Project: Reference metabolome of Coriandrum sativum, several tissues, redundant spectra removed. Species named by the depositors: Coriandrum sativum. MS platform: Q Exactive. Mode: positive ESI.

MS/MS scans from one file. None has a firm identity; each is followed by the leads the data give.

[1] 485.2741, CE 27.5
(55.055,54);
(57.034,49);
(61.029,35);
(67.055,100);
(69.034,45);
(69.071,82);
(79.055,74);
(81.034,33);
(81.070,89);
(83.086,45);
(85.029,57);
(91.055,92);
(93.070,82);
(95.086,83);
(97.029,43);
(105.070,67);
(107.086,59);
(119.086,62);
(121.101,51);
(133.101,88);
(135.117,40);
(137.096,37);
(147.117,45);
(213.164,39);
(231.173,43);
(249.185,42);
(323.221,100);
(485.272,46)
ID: Losses from the precursor: C6H10O5 to 323.221. Fragments with one fitting formula: 147.117 C11H15+, 135.117 C10H15+, 133.101 C10H13+, 121.101 C9H13+, 119.086 C9H11+, 107.086 C8H11+, 105.070 C8H9+, 97.029 C5H5O2+, 95.086 C7H11+, 93.070 C7H9+, 91.055 C7H7+, 85.029 C4H5O2+, 83.086 C6H11+, 81.070 C6H9+, 81.034 C5H5O+, 79.055 C6H7+, 69.071 C5H9+, 69.034 C4H5O+, 67.055 C5H7+. Often a marker: 91.055 (benzyl or tropylium); isomers are possible.

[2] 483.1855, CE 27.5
(57.034,4);
(69.071,16) C5H9+;
(70.002,4);
(70.066,8);
(71.050,3);
(79.055,18) C6H7+;
(81.071,5) C6H9+;
(95.050,3);
(97.065,46) C6H9O+;
(111.081,6) C7H11O+;
(129.091,4);
(133.028,4) C8H5O2+;
(135.044,5) C8H7O2+;
(145.028,4) C9H5O2+;
(159.044,4);
(161.024,8) C9H5O3+;
(163.039,32) C9H7O3+;
(173.023,78);
(177.055,6) C10H9O3+;
(185.060,3);
(191.034,9) C10H7O4+;
(213.091,4);
(215.070,75) C13H11O3+;
(233.080,5) C13H13O4+;
(241.086,39) C15H13O3+;
(259.096,76) C15H15O4+;
(273.112,100) C16H17O4+;
(291.122,9) C16H19O5+ (C7H12O6 lost)
ID: C23H31O11+; most likely C23H30O11 as [M+H]+. No structure assigned. Estimated probability 0.75.

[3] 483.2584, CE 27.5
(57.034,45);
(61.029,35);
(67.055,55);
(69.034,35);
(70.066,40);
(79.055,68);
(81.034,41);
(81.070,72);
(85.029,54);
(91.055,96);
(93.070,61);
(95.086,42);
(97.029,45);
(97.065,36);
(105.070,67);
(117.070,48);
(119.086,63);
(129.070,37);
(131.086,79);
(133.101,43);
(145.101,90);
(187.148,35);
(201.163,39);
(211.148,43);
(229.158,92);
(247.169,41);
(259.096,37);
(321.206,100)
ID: Losses from the precursor: C6H10O5 to 321.206. Fragments with one fitting formula: 145.101 C11H13+, 133.101 C10H13+, 131.086 C10H11+, 129.070 C10H9+, 119.086 C9H11+, 117.070 C9H9+, 105.070 C8H9+, 97.065 C6H9O+, 97.029 C5H5O2+, 95.086 C7H11+, 93.070 C7H9+, 91.055 C7H7+, 85.029 C4H5O2+, 81.070 C6H9+, 81.034 C5H5O+, 79.055 C6H7+, 70.066 C4H8N+, 69.034 C4H5O+, 67.055 C5H7+. Often a marker: 91.055 (benzyl or tropylium), 70.066 (proline immonium); isomers are possible.

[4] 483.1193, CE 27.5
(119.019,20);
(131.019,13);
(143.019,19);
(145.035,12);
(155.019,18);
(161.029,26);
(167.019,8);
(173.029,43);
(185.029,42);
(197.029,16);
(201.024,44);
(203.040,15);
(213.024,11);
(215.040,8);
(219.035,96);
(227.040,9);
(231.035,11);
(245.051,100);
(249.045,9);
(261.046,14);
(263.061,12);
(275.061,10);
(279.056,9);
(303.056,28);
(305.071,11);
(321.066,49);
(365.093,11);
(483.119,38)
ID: Losses from the precursor: C6H10O5 to 321.066, C6H12O6 to 303.056.

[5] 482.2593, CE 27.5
(69.034,47) C4H5O+;
(69.927,15);
(70.066,53);
(72.081,14);
(79.055,15) C6H7+;
(81.070,20) C6H9+;
(84.045,13);
(84.081,36);
(85.029,59) C4H5O2+;
(86.097,21);
(87.045,30) C4H7O2+;
(91.055,22) C7H7+;
(93.070,98) C7H9+;
(95.086,18) C7H11+;
(97.029,42) C5H5O2+;
(107.086,90) C8H11+;
(109.101,15) C8H13+;
(115.039,54) C5H7O3+;
(129.102,14);
(133.049,61) C5H9O4+;
(135.117,100) C10H15+;
(153.127,28) C10H17O+;
(176.071,17) C10H10NO2+;
(285.169,13) C15H25O5+ (C6H15NO6 lost);
(303.050,16);
(304.053,31);
(305.055,28);
(306.057,38)
ID: Ion formula probably C21H40NO11+. This spectrum alone may not be enough to confirm it. Estimated probability 0.59.

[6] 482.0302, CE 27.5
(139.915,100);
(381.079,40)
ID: Likely inorganic or metal-containing ion. Estimated probability 0.80.

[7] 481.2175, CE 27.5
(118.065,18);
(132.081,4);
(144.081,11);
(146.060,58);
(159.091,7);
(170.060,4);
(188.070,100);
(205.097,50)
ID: Candidate ion formulas, none certain: C23H33N2O9+ 0.62. Under C23H33N2O9+: peaks explained: 205.097 C11H13N2O2+, 188.070 C11H10NO2+, 159.091 C10H11N2+, 146.060 C9H8NO+, 144.081 C10H10N+, 132.081 C9H10N+, 118.065 C8H8N+.

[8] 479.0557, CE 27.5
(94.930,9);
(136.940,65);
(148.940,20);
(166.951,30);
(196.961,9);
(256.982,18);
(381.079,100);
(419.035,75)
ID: Likely inorganic or metal-containing ion. Estimated probability 0.80.

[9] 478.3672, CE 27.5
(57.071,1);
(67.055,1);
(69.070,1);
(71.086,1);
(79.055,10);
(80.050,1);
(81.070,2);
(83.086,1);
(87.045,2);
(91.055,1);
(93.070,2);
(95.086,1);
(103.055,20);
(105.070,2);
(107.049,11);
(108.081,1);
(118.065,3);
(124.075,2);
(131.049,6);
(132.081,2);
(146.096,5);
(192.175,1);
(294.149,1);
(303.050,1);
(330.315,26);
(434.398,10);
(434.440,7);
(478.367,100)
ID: Candidate ion formulas, none certain: C32H48NO2+ 0.81. Under C32H48NO2+: fragment formulas: 330.315 C23H40N+, 294.149 C19H20NO2+, 192.175 C13H22N+, 146.096 C10H12N+, 132.081 C9H10N+, 131.049 C9H7O+, 124.075 C7H10NO+, 118.065 C8H8N+, 107.049 C7H7O+, 105.070 C8H9+, 103.055 C8H7+, 95.086 C7H11+, 93.070 C7H9+, 87.045 C4H7O2+, 83.086 C6H11+, 81.070 C6H9+, 79.055 C6H7+, 69.070 C5H9+, 67.055 C5H7+, 57.071 C4H9+.

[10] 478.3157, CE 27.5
(67.055,24) C5H7+;
(79.055,8) C6H7+;
(81.070,28) C6H9+;
(91.055,9) C7H7+;
(93.070,10) C7H9+;
(95.086,27) C7H11+;
(97.102,5) C7H13+;
(109.101,22) C8H13+;
(119.049,8) C8H7O+;
(121.101,11) C9H13+;
(123.117,9) C9H15+;
(133.101,9) C10H13+;
(135.117,7) C10H15+;
(136.062,23);
(137.133,5) C10H17+;
(147.044,100) C9H7O2+;
(149.133,6) C11H17+;
(151.111,7) C10H15O+;
(155.106,7);
(165.055,37) C9H9O3+;
(195.138,6) C12H19O2+;
(215.180,21) C16H23+;
(226.281,5);
(233.190,21) C16H25O+;
(251.200,91) C16H27O2+;
(269.212,5) C16H29O3+;
(303.050,15);
(391.062,5)
ID: Ion formula probably C27H44NO6+. Estimated probability 0.77.

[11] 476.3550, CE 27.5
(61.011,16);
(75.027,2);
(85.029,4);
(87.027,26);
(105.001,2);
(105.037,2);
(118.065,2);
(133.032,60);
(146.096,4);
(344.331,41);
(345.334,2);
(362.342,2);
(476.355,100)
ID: Candidate ion formulas, none certain: C29H50NO2S+ 0.48. Fragments with one fitting formula: 146.096 C10H12N+, 85.029 C4H5O2+.

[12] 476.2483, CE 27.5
(62.061,3);
(69.034,4) C4H5O+;
(71.086,9) C5H11+;
(81.071,7) C6H9+;
(84.045,4) C4H6NO+;
(85.029,7) C4H5O2+;
(86.061,26) C4H8NO+;
(93.070,4);
(99.081,6) C6H11O+;
(100.112,5) C6H14N+;
(101.024,4) C4H5O3+;
(109.065,11) C7H9O+;
(111.081,6) C7H11O+;
(116.107,12) C6H14NO+;
(137.060,7) C8H9O2+;
(143.106,10) C8H15O2+;
(148.060,11) C5H10NO4+;
(170.118,6) C9H16NO2+;
(180.102,4);
(193.122,4);
(198.112,100) C10H16NO3+;
(216.123,71) C10H18NO4+;
(301.179,9) C19H25O3+ (C3H13NO7 lost);
(314.196,67) C16H28NO5+ (C6H10O5 lost);
(360.165,6) C16H26NO8+ (C6H12O2 lost);
(378.174,4);
(453.345,4);
(458.311,4)
ID: Ion formula probably C22H38NO10+. Estimated probability 0.81.

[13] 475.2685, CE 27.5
(55.019,15) C3H3O+;
(55.055,20) C4H7+;
(57.071,8) C4H9+;
(67.055,13) C5H7+;
(69.071,23) C5H9+;
(79.055,7) C6H7+;
(81.070,11) C6H9+;
(83.086,17) C6H11+;
(91.055,8) C7H7+;
(95.086,8) C7H11+;
(97.102,10) C7H13+;
(117.070,6) C9H9+;
(121.101,7) C9H13+;
(145.064,10) C10H9O+;
(147.080,10) C10H11O+;
(163.075,18) C10H11O2+;
(173.059,10) C11H9O2+;
(175.075,9) C11H11O2+;
(177.054,7) C10H9O3+;
(191.070,10) C11H11O3+;
(203.070,49) C12H11O3+;
(209.190,23) C14H25O+;
(221.081,7) C12H13O4+;
(231.065,67) C13H11O4+;
(249.075,100) C13H13O5+;
(419.223,10);
(447.214,9);
(475.269,41) C27H39O7+ (precursor)
ID: Ion formula probably C27H39O7+. Estimated probability 0.72.

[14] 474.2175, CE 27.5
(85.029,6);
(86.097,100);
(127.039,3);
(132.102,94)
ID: Candidate ion formulas, none certain: C18H36NO13+ 0.87. Fragments with one fitting formula: 86.097 C5H12N+, 85.029 C4H5O2+. Often a marker: 86.097 (leucine or isoleucine immonium); isomers are possible.

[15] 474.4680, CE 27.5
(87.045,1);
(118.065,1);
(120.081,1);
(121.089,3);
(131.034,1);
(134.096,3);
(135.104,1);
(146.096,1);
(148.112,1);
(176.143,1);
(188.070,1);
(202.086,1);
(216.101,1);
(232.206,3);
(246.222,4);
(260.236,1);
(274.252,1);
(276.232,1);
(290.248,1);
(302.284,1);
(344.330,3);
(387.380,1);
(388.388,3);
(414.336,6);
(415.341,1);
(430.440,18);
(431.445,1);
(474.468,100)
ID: Fragments with one fitting formula: 148.112 C10H14N+, 134.096 C9H12N+, 120.081 C8H10N+.

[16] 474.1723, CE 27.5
(86.097,12) C5H12N+;
(111.055,4);
(132.044,24) C8H6NO+;
(134.060,5) C8H8NO+;
(151.061,10);
(194.067,4);
(242.092,5);
(257.103,6);
(259.119,10);
(284.112,4);
(302.124,18);
(345.130,100) C15H17N6O4+ (C5H7NO3 lost);
(474.172,17) C20H24N7O7+ (precursor)
ID: Likely Folinic acid, Nc1nc(=O)c2c([nH]1)NCC(CNc1ccc(C(=O)NC(CCC(=O)O)C(=O)O)cc1)N2C=O (C20H23N7O7, [M+H]+). Estimated probability 0.71.
Candidates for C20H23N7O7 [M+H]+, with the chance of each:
  Folinic acid, Nc1nc(=O)c2c([nH]1)NCC(CNc1ccc(C(=O)NC(CCC(=O)O)C(=O)O)cc1)N2C=O (71%)
  none of these (29%)

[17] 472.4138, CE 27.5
(87.045,10) C4H7O2+;
(118.065,7) C8H8N+;
(132.081,5) C9H10N+;
(146.096,9) C10H12N+;
(160.112,2) C11H14N+;
(386.377,40) C27H48N+ (C4H6O2 lost);
(387.382,1);
(472.414,100) C31H54NO2+ (precursor)
ID: Ion formula probably C31H54NO2+. Estimated probability 0.81.

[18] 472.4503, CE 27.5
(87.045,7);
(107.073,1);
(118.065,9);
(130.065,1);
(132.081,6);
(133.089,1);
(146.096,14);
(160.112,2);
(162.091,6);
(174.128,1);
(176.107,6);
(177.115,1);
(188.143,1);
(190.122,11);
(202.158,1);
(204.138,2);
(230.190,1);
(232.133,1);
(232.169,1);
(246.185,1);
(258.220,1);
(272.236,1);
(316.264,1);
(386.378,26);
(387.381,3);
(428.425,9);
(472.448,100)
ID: Candidate ion formulas, none certain: C32H58NO+ 0.84. If right, neutral C32H57NO, [M+H]+. Under C32H58NO+: main product ions: 428.425 C30H54N+, 386.378 C27H48N+, 246.185 C16H24NO+, 204.138 C13H18NO+, 190.122 C12H16NO+, 188.143 C13H18N+, 176.107 C11H14NO+, 162.091 C10H12NO+, 160.112 C11H14N+, 146.096 C10H12N+, 132.081 C9H10N+, 118.065 C8H8N+.

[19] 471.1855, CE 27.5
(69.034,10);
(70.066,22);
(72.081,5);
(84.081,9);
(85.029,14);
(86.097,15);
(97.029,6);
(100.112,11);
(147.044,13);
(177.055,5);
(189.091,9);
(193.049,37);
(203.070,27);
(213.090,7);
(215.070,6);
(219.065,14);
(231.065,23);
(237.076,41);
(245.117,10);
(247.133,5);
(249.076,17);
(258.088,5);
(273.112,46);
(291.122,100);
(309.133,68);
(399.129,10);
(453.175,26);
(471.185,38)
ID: Losses from the precursor: H2O to 453.175, C6H10O5 to 309.133, C6H12O6 to 291.122. Fragments with one fitting formula: 100.112 C6H14N+, 97.029 C5H5O2+, 86.097 C5H12N+, 85.029 C4H5O2+, 84.081 C5H10N+, 70.066 C4H8N+, 69.034 C4H5O+. Often a marker: 70.066 (proline immonium); isomers are possible.
